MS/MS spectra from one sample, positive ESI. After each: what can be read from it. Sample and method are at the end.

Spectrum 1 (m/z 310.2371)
- [170.055,44]
- [212.224,29]
- [274.228,33]
- [275.188,149]
- [292.203,1000] C18H28O3+•
- [293.200,456]
ID: Ion formula probably C18H32NO3+. Another ion of the same compound would help confirm this. Retention time: 282 s.

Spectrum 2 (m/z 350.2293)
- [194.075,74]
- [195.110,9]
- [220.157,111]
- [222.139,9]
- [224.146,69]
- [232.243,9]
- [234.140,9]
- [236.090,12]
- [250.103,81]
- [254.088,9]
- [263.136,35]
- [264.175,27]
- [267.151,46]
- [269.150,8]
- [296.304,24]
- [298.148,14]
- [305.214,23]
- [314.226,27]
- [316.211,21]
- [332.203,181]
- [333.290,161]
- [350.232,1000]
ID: Ion formula C18H33NNaO4+; adduct and structure open. Another ion of the same compound would help confirm this. Retention time: 284 s.

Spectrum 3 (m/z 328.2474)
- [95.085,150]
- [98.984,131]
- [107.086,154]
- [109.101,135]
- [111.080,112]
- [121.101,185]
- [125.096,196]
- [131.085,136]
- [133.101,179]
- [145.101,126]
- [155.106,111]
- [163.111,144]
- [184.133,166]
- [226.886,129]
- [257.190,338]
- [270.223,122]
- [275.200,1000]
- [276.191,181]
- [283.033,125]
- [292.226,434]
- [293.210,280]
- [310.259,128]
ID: Losses from the precursor: 2 H2O to 292.226. Formula candidates: C18H34NO4+ (score 0.72, explains 71%). Assuming C18H34NO4+: assigned ions: 293.210 C18H29O3+, 292.226 C18H30NO2+, 275.200 C18H27O2+, 257.190 C18H25O+, 184.133 C10H18NO2+, 163.111 C11H15O+, 155.106 C9H15O2+, 145.101 C11H13+, 133.101 C10H13+, 131.085 C10H11+, 125.096 C8H13O+, 121.101 C9H13+, 111.080 C7H11O+, 109.101 C8H13+, 107.086 C8H11+, 95.085 C7H11+. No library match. Retention time: 284 s.

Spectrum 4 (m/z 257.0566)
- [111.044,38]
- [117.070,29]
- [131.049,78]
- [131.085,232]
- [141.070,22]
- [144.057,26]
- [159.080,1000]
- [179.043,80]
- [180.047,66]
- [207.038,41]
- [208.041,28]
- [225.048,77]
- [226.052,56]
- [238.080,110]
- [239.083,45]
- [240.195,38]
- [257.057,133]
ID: Losses from the precursor: H3PO4 to 159.080. Small ions: 131.085 C10H11+. Formula candidates: C12H14ClO4+ (score 0.38, explains 53%); C11H14O5P+ (score 0.37, explains 53%). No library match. Retention time: 300 s.

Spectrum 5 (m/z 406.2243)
- [208.052,39]
- [249.078,111] C13H14ClN2O+
- [267.184,125]
- [276.181,62]
- [294.326,55]
- [305.118,47]
- [323.186,89]
- [343.188,26]
- [361.247,37]
- [371.267,30]
- [387.214,29]
- [388.220,975]
- [389.200,1000] C22H30ClN2O2+
ID: Likely formula C22H32ClN3O2 ([M+H]+, ion C22H33ClN3O2+). This scan alone may not settle the call. Retention time: 305 s.

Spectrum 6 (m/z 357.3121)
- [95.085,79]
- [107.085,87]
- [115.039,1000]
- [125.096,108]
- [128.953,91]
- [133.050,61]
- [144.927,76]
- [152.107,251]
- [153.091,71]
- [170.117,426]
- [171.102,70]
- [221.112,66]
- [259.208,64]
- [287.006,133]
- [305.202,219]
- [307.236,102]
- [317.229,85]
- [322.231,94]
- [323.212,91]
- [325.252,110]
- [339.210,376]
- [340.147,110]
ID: Small ions: 171.102 C9H15O3+, 170.117 C9H16NO2+, 152.107 C9H14NO+, 125.096 C8H13O+, 115.039 C5H7O3+, 107.085 C8H11+, 95.085 C7H11+. No formula scored well. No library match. Retention time: 307 s.

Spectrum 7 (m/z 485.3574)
- [102.091,274] C5H12NO+
- [123.117,17] C9H15+
- [128.107,12] C7H14NO+
- [128.953,8]
- [184.169,38] C11H22NO+ (piece *C1CC(C)(C)N(CCO)C(C)(C)C1)
- [302.196,115] C15H28NO5+ (piece *OC(=O)CCC(=O)OC1CC(C)(C)N(CCO)C(C)(C)C1)
- [424.306,11]
- [485.358,1000] C26H49N2O6+ precursor
ID: [M+H]+ of C26H48N2O6, probably CC1(C)CC(OC(=O)CCC(=O)OC2CC(C)(C)N(CCO)C(C)(C)C2)CC(C)(C)N1CCO. Class: Piperidines. Retention time: 308 s.
Structure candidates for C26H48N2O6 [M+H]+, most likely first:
- CC1(C)CC(OC(=O)CCC(=O)OC2CC(C)(C)N(CCO)C(C)(C)C2)CC(C)(C)N1CCO (0.71)
- CCON1C(C)(C)CC(OC(=O)CCC(=O)OC2CC(C)(C)N(OCC)C(C)(C)C2)CC1(C)C (0.04)
- other (0.25)

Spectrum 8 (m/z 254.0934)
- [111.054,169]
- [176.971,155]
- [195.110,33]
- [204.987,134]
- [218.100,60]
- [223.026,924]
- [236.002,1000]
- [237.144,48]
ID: Ion formula C13H17ClNO2+; adduct and structure open. This scan alone may not settle the call. Much of the strong signal is not assigned to this ion. Retention time: 314 s.

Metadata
Organism: Mus musculus
Instrument: LTQ Orbitrap Velos
This injection: method: LC-MS/MS lipidomics, positive mode, C18 150 mm; material: brain cortex; time: 6 days; strain: C57BL/6J; treatment: wild-type West Nile virus; extract: MPLEx chloroform/methanol, lipid phase
Dataset: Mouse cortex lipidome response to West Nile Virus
Keywords: omics, lipidomics, WNV
Accession: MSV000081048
